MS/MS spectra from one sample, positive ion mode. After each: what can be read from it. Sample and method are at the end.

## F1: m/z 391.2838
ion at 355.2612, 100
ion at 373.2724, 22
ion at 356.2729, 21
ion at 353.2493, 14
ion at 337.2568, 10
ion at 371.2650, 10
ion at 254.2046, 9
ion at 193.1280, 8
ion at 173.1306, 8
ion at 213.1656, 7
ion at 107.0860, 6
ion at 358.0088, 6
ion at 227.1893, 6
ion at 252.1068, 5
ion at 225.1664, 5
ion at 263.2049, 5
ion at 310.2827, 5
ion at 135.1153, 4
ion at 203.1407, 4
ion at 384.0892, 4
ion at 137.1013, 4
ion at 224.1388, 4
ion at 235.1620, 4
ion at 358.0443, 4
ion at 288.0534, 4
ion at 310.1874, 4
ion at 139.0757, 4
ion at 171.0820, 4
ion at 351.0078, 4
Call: C24H39O4+; most likely C24H38O4 as [M+H]+. No structure assigned. (p = 0.72). Elutes at 237 s.
Peak formulas, by exact mass: 107.0860 C8H11+ | 139.0757 C8H11O2+ | 355.2612 C24H35O2+ (loss of 2 H2O) | 373.2724 C24H37O3+ (loss of H2O)

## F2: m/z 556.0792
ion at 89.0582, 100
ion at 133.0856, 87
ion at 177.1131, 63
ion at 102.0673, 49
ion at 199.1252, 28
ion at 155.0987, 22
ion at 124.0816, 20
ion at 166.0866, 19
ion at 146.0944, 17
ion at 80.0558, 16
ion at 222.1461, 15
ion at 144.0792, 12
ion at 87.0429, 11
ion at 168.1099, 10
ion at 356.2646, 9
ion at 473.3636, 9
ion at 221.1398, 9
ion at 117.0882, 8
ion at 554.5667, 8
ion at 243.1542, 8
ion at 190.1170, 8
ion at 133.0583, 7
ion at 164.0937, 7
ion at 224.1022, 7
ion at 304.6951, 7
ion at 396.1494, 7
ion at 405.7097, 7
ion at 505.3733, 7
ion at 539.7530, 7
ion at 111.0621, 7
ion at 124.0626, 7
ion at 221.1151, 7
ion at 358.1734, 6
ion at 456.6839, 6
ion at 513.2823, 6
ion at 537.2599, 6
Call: By mass alone: 166.0866 C9H12NO2+, 133.0856 C6H13O3+. Commonly read as 133.0856 (polyethylene glycol unit), though other structures fit. No confident formula. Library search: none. Elutes at 239 s.

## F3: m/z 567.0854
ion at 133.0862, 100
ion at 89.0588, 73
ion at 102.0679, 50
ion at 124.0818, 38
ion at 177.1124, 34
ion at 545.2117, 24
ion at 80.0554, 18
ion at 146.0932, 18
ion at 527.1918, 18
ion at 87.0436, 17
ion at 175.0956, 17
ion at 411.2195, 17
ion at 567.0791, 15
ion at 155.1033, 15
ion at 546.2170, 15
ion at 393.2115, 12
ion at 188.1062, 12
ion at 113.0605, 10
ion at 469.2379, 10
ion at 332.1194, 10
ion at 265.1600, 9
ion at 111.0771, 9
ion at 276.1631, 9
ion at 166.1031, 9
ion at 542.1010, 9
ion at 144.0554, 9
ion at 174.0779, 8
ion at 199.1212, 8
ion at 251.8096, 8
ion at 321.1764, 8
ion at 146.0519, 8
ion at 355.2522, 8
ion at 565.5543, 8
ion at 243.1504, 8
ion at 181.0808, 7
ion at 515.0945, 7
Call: By mass alone: 144.0554 C8H6N3+, 133.0862 C6H13O3+, 89.0588 C4H9O2+, 87.0436 C4H7O2+. Commonly read as 133.0862 (polyethylene glycol unit), 89.0588 (polyethylene glycol unit), though other structures fit. No confident formula. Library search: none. Elutes at 240 s.

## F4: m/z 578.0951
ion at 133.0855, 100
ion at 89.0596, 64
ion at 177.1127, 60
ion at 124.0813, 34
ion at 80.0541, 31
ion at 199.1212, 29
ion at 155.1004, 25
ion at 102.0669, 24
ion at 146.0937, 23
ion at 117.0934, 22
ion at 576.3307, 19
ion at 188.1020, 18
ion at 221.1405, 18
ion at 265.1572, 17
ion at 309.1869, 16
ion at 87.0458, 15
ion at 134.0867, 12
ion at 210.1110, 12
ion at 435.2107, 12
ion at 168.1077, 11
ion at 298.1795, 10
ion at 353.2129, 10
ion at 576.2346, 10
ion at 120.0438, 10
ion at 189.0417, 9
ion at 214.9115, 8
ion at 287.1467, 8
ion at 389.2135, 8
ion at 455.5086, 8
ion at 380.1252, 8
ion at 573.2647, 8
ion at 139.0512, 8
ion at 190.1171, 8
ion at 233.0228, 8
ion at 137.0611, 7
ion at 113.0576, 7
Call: By mass alone: 133.0855 C6H13O3+, 89.0596 C4H9O2+. Commonly read as 133.0855 (polyethylene glycol unit), 89.0596 (polyethylene glycol unit), though other structures fit. No confident formula. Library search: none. Elutes at 241 s.

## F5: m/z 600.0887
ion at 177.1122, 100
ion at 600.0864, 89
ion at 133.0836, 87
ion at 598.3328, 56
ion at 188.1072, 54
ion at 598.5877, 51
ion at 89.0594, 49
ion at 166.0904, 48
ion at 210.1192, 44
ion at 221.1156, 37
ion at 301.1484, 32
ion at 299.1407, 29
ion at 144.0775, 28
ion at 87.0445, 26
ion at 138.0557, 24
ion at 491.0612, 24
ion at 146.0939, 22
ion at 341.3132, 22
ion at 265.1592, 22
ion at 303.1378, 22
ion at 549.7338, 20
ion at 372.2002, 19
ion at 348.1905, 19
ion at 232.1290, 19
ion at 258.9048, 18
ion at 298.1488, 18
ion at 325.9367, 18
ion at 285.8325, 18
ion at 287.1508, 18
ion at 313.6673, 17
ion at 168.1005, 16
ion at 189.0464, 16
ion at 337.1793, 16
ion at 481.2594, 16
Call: By mass alone: 89.0594 C4H9O2+, 87.0445 C4H7O2+. Commonly read as 89.0594 (polyethylene glycol unit), though other structures fit. No confident formula. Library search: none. Elutes at 241 s.

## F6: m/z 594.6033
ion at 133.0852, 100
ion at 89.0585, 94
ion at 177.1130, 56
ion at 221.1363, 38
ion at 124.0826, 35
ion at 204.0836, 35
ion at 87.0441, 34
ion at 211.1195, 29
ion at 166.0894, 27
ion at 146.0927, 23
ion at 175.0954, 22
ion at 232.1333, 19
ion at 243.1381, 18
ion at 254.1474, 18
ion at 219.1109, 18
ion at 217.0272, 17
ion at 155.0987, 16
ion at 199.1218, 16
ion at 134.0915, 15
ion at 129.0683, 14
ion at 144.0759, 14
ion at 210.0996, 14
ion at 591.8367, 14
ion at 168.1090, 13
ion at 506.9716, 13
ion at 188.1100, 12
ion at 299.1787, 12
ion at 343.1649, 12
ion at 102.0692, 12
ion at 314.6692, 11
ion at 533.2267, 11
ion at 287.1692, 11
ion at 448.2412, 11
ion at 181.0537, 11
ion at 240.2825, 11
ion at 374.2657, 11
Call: By mass alone: 144.0759 C5H10N3O2+, 87.0441 C4H7O2+. No confident formula. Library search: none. Elutes at 242 s.

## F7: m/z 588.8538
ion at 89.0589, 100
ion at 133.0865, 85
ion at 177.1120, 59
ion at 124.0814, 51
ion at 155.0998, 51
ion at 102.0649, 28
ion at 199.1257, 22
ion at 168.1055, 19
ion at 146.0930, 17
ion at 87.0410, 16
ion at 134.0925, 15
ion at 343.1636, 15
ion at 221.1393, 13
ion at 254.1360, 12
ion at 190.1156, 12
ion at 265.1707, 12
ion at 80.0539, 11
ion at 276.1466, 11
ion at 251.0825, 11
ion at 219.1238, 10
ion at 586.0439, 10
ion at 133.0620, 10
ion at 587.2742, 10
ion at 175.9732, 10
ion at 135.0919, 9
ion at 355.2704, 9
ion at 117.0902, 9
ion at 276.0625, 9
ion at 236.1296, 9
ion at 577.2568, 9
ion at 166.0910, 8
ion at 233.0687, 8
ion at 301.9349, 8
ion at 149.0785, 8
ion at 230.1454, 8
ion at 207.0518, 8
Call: By mass alone: 135.0919 C8H11N2+, 89.0589 C4H9O2+. Commonly read as 89.0589 (polyethylene glycol unit), though other structures fit. No confident formula. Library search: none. Elutes at 242 s.

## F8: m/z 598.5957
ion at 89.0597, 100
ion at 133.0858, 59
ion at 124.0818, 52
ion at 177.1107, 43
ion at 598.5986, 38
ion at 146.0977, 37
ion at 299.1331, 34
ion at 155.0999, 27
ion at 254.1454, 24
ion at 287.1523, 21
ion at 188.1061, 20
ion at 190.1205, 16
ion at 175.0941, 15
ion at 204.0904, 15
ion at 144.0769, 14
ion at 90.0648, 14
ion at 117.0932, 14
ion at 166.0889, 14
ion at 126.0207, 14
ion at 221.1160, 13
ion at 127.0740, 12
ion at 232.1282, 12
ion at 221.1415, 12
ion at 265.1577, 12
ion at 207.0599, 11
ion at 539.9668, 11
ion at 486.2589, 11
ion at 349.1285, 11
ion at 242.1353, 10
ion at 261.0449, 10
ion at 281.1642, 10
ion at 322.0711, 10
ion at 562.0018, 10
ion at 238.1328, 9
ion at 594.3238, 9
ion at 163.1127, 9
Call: By mass alone: 133.0858 C6H13O3+, 89.0597 C4H9O2+. Commonly read as 133.0858 (polyethylene glycol unit), 89.0597 (polyethylene glycol unit), though other structures fit. No confident formula. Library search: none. Elutes at 242 s.

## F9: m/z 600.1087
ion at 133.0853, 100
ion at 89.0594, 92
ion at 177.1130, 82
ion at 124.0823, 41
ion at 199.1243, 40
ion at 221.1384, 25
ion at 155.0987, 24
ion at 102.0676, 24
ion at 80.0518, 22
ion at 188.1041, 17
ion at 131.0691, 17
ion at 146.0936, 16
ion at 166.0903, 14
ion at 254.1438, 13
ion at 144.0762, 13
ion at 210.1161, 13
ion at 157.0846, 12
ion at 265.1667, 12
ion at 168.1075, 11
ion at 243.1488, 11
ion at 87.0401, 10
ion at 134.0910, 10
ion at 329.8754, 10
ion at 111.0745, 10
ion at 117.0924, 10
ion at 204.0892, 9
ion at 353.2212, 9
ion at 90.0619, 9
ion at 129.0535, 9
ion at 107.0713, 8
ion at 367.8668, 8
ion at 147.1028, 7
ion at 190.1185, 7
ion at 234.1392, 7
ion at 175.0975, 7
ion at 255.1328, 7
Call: By mass alone: 144.0762 C5H10N3O2+, 89.0594 C4H9O2+. Commonly read as 89.0594 (polyethylene glycol unit), though other structures fit. No confident formula. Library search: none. Elutes at 242 s.

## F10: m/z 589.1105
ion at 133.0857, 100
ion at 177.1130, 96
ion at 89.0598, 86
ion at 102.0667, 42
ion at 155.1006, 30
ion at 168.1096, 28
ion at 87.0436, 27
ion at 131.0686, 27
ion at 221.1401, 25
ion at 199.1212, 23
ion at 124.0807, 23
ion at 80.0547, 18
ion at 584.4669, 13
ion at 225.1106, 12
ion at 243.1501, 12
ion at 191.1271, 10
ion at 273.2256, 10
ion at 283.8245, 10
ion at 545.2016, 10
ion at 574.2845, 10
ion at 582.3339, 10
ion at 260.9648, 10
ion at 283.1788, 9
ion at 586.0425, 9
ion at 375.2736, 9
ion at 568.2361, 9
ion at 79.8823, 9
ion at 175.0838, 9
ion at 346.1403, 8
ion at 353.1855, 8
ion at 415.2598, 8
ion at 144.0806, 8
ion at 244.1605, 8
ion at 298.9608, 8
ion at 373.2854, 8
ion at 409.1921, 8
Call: By mass alone: 144.0806 C10H10N+, 133.0857 C6H13O3+, 89.0598 C4H9O2+, 87.0436 C4H7O2+. Commonly read as 133.0857 (polyethylene glycol unit), 89.0598 (polyethylene glycol unit), though other structures fit. No confident formula. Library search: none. Elutes at 242 s.

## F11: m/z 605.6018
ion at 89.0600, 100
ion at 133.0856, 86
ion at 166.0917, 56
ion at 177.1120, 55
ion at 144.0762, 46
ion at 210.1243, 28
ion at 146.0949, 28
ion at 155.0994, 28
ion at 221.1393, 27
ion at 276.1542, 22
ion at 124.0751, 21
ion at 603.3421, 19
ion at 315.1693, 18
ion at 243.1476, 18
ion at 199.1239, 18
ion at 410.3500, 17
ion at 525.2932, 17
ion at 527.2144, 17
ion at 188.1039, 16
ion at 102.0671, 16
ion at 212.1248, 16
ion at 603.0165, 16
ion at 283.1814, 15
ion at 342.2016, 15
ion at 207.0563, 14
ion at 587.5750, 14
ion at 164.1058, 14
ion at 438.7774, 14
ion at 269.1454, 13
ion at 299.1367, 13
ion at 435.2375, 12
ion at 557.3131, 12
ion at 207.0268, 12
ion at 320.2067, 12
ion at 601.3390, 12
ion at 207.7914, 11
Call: By mass alone: 144.0762 C5H10N3O2+, 133.0856 C6H13O3+, 89.0600 C4H9O2+. Commonly read as 133.0856 (polyethylene glycol unit), 89.0600 (polyethylene glycol unit), though other structures fit. No confident formula. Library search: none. Elutes at 243 s.

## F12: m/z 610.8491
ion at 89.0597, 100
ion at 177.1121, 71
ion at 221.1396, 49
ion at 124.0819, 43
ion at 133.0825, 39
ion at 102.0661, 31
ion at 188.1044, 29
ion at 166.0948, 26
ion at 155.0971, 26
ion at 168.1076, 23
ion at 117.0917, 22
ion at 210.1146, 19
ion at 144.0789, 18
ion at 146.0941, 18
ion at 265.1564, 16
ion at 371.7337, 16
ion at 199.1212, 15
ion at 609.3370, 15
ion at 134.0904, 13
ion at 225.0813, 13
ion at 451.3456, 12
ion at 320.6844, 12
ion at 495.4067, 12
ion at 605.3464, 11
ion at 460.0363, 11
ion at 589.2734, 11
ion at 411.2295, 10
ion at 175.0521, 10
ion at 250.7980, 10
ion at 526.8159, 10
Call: By mass alone: 102.0661 C3H8N3O+, 89.0597 C4H9O2+. Commonly read as 89.0597 (polyethylene glycol unit), though other structures fit. No confident formula. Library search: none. Elutes at 243 s.

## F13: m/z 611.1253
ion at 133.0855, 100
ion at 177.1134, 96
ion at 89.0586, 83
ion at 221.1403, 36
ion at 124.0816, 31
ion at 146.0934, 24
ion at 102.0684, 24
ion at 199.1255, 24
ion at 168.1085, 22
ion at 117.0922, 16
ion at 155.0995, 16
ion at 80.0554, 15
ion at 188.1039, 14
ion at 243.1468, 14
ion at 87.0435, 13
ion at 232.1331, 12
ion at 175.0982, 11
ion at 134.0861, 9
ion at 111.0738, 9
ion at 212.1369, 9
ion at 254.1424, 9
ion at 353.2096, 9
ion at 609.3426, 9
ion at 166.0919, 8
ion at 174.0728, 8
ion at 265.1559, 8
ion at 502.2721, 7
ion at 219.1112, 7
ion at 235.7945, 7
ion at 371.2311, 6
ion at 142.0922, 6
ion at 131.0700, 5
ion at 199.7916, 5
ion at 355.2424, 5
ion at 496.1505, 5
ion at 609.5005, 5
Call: By mass alone: 133.0855 C6H13O3+, 131.0700 C6H11O3+, 87.0435 C4H7O2+. Commonly read as 133.0855 (polyethylene glycol unit), though other structures fit. No confident formula. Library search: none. Elutes at 243 s.

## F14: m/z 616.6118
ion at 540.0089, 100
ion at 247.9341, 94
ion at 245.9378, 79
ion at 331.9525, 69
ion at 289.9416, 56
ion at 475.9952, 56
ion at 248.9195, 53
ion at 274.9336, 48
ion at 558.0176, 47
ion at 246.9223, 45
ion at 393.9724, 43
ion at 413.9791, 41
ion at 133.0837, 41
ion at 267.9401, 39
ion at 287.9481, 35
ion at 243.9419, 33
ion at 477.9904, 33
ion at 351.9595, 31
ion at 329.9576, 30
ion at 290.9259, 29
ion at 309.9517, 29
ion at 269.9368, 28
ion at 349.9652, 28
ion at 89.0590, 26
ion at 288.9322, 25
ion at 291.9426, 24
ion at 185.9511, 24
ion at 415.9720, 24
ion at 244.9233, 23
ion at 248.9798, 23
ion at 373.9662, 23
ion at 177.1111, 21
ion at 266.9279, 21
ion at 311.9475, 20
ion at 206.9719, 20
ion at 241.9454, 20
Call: Reads as inorganic or metal-containing ion. (p = 0.80). Elutes at 243 s.

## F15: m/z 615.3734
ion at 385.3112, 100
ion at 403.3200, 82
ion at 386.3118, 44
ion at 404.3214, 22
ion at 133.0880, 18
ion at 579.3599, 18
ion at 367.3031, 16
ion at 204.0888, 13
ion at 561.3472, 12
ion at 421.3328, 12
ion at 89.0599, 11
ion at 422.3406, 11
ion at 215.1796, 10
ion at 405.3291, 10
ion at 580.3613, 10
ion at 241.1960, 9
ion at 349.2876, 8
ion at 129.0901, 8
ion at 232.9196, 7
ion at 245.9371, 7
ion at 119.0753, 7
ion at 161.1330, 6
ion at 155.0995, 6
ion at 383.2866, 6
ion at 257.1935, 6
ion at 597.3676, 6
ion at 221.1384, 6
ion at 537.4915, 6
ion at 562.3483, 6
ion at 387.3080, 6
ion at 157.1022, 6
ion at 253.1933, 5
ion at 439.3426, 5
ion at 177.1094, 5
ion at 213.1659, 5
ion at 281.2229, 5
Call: Composition C32H55O11+; not identified further. This scan alone may not settle the call. Elutes at 245 s.

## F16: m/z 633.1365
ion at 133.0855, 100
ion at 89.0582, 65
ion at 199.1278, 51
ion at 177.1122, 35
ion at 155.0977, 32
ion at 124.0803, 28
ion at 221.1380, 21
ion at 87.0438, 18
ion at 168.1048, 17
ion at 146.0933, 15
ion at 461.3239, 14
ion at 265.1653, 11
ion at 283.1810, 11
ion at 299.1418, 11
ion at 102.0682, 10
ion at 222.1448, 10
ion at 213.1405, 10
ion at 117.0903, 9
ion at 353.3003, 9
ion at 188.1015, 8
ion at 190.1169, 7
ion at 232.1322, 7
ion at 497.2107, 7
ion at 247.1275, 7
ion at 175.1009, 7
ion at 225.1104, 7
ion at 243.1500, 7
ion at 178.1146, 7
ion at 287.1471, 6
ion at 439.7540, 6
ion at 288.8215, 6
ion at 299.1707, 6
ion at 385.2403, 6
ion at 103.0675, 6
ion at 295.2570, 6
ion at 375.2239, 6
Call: By mass alone: 133.0855 C6H13O3+, 87.0438 C4H7O2+. Commonly read as 133.0855 (polyethylene glycol unit), though other structures fit. No confident formula. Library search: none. Elutes at 245 s.

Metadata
Source: Homo sapiens
Instrument: impact
Preparation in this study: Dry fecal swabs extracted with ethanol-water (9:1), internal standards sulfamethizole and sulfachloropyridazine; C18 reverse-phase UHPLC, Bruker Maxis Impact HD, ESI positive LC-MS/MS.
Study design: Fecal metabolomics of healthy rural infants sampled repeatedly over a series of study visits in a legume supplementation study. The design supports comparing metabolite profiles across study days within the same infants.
Time: day 6
Material: feces
Method: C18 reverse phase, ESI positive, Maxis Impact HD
Clinical group: healthy
Extract: ethanol-water (9:1)
Data set: Malawi Legume Study
